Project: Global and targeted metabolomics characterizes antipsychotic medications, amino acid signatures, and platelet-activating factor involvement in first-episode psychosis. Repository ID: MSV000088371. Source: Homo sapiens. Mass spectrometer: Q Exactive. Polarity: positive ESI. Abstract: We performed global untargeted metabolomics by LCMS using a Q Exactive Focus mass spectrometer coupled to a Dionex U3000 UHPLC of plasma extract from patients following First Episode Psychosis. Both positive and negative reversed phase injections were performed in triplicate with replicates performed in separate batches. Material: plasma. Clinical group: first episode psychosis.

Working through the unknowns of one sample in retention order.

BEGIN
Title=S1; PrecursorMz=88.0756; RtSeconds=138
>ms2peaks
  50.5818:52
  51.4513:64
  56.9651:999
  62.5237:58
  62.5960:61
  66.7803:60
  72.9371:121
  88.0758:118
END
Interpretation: Best ion formula, uncertain: C4H10NO+. Some main peaks are unassigned, so the spectrum may be mixed.

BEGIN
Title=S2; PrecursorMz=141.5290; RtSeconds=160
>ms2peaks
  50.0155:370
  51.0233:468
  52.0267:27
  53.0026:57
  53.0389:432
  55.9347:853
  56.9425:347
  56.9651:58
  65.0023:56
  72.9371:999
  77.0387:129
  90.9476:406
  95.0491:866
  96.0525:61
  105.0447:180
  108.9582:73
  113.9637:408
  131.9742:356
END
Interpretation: No confident formula. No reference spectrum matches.

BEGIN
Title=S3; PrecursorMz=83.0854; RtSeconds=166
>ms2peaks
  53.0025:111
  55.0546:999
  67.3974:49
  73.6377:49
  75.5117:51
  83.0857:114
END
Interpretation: Composition C6H11+; not identified further.
Annotated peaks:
  83.0857 precursor
  55.0546 C4H7+ (C2H4 lost)

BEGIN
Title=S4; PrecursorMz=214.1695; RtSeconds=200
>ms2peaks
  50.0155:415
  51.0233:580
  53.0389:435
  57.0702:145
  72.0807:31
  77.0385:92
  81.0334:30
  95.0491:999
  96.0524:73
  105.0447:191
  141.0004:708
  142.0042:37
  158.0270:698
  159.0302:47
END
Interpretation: No confident formula. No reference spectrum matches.

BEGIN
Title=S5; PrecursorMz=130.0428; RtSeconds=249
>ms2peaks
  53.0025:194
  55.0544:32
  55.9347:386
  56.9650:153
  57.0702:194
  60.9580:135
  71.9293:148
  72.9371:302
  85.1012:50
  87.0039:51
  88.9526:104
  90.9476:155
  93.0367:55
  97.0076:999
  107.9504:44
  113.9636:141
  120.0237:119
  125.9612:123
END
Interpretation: No confident formula. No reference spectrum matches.

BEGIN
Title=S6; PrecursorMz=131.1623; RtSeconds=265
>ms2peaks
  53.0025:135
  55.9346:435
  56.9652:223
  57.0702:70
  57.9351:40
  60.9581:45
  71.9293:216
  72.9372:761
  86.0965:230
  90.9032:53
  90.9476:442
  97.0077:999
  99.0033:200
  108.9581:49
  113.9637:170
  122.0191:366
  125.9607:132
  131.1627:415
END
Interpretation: No confident formula. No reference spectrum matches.

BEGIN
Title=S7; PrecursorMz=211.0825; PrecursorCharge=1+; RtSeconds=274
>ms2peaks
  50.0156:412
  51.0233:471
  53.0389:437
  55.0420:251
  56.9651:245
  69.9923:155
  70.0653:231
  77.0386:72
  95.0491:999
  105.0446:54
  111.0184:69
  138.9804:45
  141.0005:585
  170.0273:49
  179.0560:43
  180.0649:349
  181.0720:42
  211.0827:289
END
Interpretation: Best ion formula, uncertain: C8H11N4O3+. This spectrum alone may not be enough to confirm it.
Possible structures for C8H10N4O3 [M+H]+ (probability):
  COn1c(=O)c2c(ncn2C)n(C)c1=O (in silico), p=11%
  1-methoxy-3,8-dimethyl-7H-purine-2,6-dione, COn1c(=O)c2[nH]c(C)nc2n(C)c1=O, p=5%
  6-methoxy-1,4-dimethylpyrazolo[4,5-d]pyrimidine-5,7-dione, COn1c(=O)c2c(cnn2C)n(C)c1=O, p=3%
  something else, p=81%
Annotated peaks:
  211.0827 precursor
  181.0720 C7H9N4O2+ (CH2O lost)
  180.0649 C7H8N4O2+•
  179.0560 C7H7N4O2+ (CH4O lost)
  111.0184 C4H3N2O2+
  105.0446 C6H5N2+
  95.0491 C6H7O+
  77.0386 C6H5+
  70.0653 C4H8N+
  69.9923 C2NO2+
  53.0389 C4H5+
  51.0233 C4H3+
  50.0156 C4H2+•

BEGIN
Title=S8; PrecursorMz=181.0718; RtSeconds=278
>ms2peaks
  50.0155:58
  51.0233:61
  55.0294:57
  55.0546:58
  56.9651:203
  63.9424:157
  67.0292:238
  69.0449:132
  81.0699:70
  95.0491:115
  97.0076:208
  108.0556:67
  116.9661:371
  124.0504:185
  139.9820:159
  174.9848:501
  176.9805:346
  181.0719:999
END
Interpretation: Composition C7H9N4O2+; not identified further. Some main peaks are unassigned, so the spectrum may be mixed.
